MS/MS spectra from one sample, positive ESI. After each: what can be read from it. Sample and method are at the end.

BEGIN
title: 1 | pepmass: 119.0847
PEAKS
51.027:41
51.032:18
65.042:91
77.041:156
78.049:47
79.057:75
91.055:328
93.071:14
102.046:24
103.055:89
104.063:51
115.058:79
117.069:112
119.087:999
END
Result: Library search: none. Formula: undetermined. By mass alone: 103.055 C8H7+, 91.055 C7H7+. Commonly read as 91.055 (benzyl or tropylium), though other structures fit. It comes off at 40 s.

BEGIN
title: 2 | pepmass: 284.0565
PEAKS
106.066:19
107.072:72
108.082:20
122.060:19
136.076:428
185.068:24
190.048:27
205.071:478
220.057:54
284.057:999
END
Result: [M+H]+ of C10H12F3NO3S; best candidate, uncertain: Cc1c(OCC(F)(F)F)ccnc1CS(C)(=O)=O. Class: Pyridines and derivatives. It comes off at 25 s.
Peak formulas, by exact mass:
  107.072 C7H9N+•
  190.048 C8H7F3NO+ (loss of C2H6O2S)
  205.071 C9H10F3NO+•
  284.057 precursor
Structure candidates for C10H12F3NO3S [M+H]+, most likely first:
  0.56 Cc1c(OCC(F)(F)F)ccnc1CS(C)(=O)=O
  0.08 Cc1c(OCC(F)(F)F)ccnc1CS(=O)CO
  0.36 none of these

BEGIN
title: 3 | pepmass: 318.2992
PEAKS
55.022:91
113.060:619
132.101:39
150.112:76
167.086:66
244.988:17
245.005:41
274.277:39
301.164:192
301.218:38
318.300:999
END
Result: Best ion formula, uncertain: C18H40NO3+. It comes off at 38 s.
Peak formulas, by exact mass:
  113.060 C6H9O2+
  132.101 C6H14NO2+
  150.112 C6H16NO3+
  318.300 precursor

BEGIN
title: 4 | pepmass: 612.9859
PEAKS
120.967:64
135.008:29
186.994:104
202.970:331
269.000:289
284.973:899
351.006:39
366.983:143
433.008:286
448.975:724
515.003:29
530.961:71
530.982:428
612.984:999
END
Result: Reads as inorganic or metal-containing ion. It comes off at 24 s.

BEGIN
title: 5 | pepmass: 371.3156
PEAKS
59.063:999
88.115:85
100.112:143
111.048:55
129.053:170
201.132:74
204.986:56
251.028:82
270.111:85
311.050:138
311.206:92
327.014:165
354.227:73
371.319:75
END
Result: Best ion formula, uncertain: C22H43O4+. This spectrum alone may not be enough to confirm it. It comes off at 7 s.

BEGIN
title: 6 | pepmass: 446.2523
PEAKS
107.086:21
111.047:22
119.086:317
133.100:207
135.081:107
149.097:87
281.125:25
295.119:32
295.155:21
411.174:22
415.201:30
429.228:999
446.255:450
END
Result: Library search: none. Formula: undetermined. Precursor loses NH3 to 429.228. By mass alone: 119.086 C9H11+. It comes off at 43 s.

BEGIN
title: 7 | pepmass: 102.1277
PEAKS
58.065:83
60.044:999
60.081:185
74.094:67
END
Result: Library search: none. Formula: undetermined. Precursor loses C3H6 to 60.081. By mass alone: 60.081 C3H10N+, 58.065 C3H8N+. It comes off at 5 s.

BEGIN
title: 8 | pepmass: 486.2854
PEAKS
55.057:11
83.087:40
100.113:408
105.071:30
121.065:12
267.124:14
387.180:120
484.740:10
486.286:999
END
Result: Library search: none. Candidate ion formulas, none certain: C28H40NO6+ (78% of fragment height). If C28H40NO6+: assigned ions: 387.180 C22H27O6+, 105.071 C8H9+, 100.113 C6H14N+. It comes off at 29 s.

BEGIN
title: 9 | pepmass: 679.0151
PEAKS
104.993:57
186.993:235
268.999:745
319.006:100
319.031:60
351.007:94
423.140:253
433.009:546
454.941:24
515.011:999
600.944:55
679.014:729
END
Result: Likely salt cluster ion: C16H24O16Na9+. It comes off at 24 s.

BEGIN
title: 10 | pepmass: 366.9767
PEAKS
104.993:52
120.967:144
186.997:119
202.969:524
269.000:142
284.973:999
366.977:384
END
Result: Reads as inorganic or metal-containing ion. It comes off at 23 s.

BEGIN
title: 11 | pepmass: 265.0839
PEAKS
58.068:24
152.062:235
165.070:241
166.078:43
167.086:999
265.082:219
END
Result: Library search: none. Candidate ion formulas, none certain: C15H14NaO3+ (82% of fragment height). It comes off at 25 s.

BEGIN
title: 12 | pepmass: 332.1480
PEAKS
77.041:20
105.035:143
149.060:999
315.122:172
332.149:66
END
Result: [M+NH4]+ of C18H18O5, probably Diethylene glycol dibenzoate, O=C(OCCOCCOC(=O)c1ccccc1)c1ccccc1. Class: Benzene and substituted derivatives. It comes off at 38 s.
Peak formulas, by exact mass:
  105.035 C7H5O+ benzoyl
  149.060 C9H9O2+ (*CCOC(=O)c1ccccc1)
  315.122 C18H19O5+ (loss of NH3)
  332.149 precursor
Structure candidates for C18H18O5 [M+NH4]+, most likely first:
  0.87 Diethylene glycol dibenzoate, O=C(OCCOCCOC(=O)c1ccccc1)c1ccccc1
  0.13 none of these

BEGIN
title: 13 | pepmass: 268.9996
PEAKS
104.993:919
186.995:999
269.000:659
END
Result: Likely salt cluster ion: C6H9O6Na4+. This scan alone may not settle the call. It comes off at 22 s.

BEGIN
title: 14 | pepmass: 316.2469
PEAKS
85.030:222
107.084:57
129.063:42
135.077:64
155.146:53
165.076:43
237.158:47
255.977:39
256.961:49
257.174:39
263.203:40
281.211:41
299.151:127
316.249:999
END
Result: Ion formula C17H34NO4+; adduct and structure open. This scan alone may not settle the call. It comes off at 30 s.

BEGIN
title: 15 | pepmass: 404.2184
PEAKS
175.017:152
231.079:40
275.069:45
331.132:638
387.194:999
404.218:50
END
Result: Reads as metal adduct ion. It comes off at 45 s.

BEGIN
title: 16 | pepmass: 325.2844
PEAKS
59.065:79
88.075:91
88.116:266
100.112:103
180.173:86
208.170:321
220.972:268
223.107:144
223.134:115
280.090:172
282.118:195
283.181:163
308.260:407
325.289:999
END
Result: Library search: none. Formula: undetermined. Precursor loses NH3 to 308.260. By mass alone: 100.112 C6H14N+, 88.075 C4H10NO+. It comes off at 9 s.

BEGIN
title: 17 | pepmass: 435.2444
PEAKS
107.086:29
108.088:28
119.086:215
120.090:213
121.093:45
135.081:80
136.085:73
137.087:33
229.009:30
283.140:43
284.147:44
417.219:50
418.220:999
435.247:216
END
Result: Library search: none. Candidate ion formulas, none certain: C18H35N4O8+ (74% of fragment height). If C18H35N4O8+: main product ions: 418.220 C18H32N3O8+, 284.147 C9H22N3O7+, 283.140 C11H23O8+, 135.081 C9H11O+, 119.086 C9H11+. Precursor loses NH3 to 418.220. It comes off at 35 s.

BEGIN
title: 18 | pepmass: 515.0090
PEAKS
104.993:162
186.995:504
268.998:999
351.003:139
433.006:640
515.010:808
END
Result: Likely salt cluster ion: C12H18O12Na7+. It comes off at 23 s.

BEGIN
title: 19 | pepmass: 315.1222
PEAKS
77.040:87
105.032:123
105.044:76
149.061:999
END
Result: [M+H]+ of C18H18O5, probably Diethylene glycol dibenzoate, O=C(OCCOCCOC(=O)c1ccccc1)c1ccccc1. Class: Benzene and substituted derivatives. It comes off at 37 s.
Peak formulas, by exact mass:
  149.061 C9H9O2+ (*CCOC(=O)c1ccccc1)
Structure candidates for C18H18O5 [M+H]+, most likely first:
  0.89 Diethylene glycol dibenzoate, O=C(OCCOCCOC(=O)c1ccccc1)c1ccccc1
  0.11 none of these

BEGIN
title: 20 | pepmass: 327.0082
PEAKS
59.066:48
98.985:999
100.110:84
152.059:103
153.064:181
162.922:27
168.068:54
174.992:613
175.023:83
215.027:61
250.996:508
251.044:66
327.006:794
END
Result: Likely formula C9H18Cl3O4P ([M+H]+, ion C9H19Cl3O4P+). It comes off at 9 s.

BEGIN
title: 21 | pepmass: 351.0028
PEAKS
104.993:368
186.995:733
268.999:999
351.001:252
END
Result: Likely salt cluster ion: C8H12O8Na5+. It comes off at 23 s.

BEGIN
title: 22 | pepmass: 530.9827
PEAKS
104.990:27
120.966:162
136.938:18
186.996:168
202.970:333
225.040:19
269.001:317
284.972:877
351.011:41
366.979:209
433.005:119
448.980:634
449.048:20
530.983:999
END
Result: Reads as inorganic or metal-containing ion. It comes off at 23 s.

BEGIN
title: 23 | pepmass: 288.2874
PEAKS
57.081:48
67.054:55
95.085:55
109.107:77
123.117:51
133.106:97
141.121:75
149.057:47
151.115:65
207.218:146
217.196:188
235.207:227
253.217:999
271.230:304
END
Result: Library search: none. Formula: undetermined. By mass alone: 67.054 C5H7+. It comes off at 42 s.

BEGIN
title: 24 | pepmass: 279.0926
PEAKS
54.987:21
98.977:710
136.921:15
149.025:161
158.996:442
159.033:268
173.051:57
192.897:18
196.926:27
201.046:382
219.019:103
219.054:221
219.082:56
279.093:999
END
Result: Ion formula C18H16OP+; adduct and structure open. Much of the strong signal is not assigned to this ion. It comes off at 9 s.

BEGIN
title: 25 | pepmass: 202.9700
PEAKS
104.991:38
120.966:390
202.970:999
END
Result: Likely salt cluster ion: C2H6O6PNa2+. It comes off at 22 s.

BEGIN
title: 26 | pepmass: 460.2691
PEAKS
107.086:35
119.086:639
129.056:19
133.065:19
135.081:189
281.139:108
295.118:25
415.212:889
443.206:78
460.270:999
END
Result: Best ion formula, uncertain: C26H38NO6+. It comes off at 43 s.
Peak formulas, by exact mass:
  119.086 C9H11+
  135.081 C9H11O+
  281.139 C15H21O5+
  415.212 C24H31O6+ (loss of C2H7N)
  460.270 precursor

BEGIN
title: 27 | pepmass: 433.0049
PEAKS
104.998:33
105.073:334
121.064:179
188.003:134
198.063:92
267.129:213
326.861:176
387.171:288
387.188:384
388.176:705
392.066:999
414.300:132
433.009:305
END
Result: Likely salt cluster ion: C10H15O10Na6+. This scan alone may not settle the call. It comes off at 26 s.

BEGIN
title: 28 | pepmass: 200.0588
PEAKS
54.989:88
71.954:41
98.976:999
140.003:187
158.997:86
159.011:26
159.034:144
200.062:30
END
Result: Likely calcium adduct ion: CaC7H14NO3+. It comes off at 6 s.

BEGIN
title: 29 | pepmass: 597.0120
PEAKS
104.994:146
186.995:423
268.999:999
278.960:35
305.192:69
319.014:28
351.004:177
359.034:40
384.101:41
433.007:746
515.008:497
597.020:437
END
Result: Likely salt cluster ion: C14H21O14Na8+. It comes off at 23 s.

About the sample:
Sample origin: Homo sapiens
Method: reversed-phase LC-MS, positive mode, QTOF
Treatment: rest
Clinical group: scleroderma with PAH
Material: plasma
Dataset: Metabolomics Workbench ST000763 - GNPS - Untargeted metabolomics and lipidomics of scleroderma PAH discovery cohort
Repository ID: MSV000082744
